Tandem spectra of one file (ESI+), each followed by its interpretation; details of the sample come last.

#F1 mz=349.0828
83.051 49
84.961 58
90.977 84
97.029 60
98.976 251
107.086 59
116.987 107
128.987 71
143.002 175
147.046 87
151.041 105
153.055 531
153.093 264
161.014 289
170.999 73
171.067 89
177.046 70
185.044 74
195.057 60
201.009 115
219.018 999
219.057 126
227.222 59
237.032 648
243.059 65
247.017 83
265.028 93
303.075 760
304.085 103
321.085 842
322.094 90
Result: Likely metal adduct ion. Estimated probability 0.55. Eluted at 1.5 min.

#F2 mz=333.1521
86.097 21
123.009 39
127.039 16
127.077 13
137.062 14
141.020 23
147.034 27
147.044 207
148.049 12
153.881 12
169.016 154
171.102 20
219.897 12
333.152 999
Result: Small ions: 171.102 C9H15O3+, 127.039 C6H7O3+, 86.097 C5H12N+. Eluted at 1.5 min.

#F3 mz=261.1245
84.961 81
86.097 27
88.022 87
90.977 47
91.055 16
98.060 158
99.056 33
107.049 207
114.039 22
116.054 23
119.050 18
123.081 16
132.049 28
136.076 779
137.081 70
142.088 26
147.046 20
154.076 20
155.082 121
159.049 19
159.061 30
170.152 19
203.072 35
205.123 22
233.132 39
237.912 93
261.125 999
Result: [M+H]+ of C14H16N2O3; probably cyclo(tyrosyl-prolyl), O=C1NC(Cc2ccc(O)cc2)C(=O)N2CCCC12 or a near isomer. A better scan would help confirm this. Estimated probability 0.73. Eluted at 1.5 min.
Structure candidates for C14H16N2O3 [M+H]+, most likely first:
0.73 cyclo(tyrosyl-prolyl), O=C1NC(Cc2ccc(O)cc2)C(=O)N2CCCC12
0.04 O=C1NC2CCCN(C2=O)C1Cc1ccc(O)cc1
0.23 other
Fragment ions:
261.125: C14H17N2O3+ precursor
155.082: C7H11N2O2+
136.076: C8H10NO+
107.049: C7H7O+
99.056: C4H7N2O+
98.060: C5H8NO+

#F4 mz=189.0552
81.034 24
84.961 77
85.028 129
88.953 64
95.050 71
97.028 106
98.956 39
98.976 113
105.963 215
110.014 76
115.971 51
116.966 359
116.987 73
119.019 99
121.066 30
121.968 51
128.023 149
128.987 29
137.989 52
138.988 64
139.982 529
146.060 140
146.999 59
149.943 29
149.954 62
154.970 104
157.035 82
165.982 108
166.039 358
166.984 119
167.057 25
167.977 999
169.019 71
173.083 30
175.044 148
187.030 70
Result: Small ions: 97.028 C5H5O2+. Eluted at 1.2 min.

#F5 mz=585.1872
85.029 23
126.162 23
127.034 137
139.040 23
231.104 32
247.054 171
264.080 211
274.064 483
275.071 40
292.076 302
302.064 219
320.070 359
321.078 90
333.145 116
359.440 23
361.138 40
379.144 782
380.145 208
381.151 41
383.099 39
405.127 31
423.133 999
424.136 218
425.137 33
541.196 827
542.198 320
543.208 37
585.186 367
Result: Candidate ion formulas, none certain: C32H29N2O9+ 0.10. Mass differences fit CO2 to 541.196, C6H10O5 to 423.133. Eluted at 1.4 min.

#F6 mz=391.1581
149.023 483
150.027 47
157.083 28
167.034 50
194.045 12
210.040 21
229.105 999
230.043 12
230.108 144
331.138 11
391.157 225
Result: Tentative composition C15H28NaO10+. Estimated probability 0.57. Eluted at 1.5 min.
Fragment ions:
391.157: C15H28NaO10+ precursor
229.105: C9H18NaO5+
167.034: C8H7O4+
149.023: C8H5O3+

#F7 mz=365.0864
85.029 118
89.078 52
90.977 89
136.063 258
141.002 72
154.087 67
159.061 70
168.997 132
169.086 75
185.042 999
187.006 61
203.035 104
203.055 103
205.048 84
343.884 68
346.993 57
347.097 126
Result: Small ions: 154.087 C8H12NO2+, 85.029 C4H5O2+. Eluted at 1.3 min.

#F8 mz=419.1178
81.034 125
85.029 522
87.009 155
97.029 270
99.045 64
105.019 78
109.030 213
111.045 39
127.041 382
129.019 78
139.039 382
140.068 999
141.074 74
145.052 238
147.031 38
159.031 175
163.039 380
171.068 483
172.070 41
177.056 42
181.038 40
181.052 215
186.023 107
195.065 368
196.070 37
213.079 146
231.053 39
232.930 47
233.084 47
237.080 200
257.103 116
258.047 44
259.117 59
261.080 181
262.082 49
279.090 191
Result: Small ions: 139.039 C7H7O3+, 99.045 C5H7O2+, 97.029 C5H5O2+, 85.029 C4H5O2+, 81.034 C5H5O+. Eluted at 1.4 min.

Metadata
Organism or sample type: Zea mays
Instrument: Q-Exactive
Preparation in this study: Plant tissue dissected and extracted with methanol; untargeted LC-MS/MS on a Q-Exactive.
Treatment: untreated control
Extract: methanol
Material: corn plant tissue
Project: Corn-Bacillus Interaction V
Keywords: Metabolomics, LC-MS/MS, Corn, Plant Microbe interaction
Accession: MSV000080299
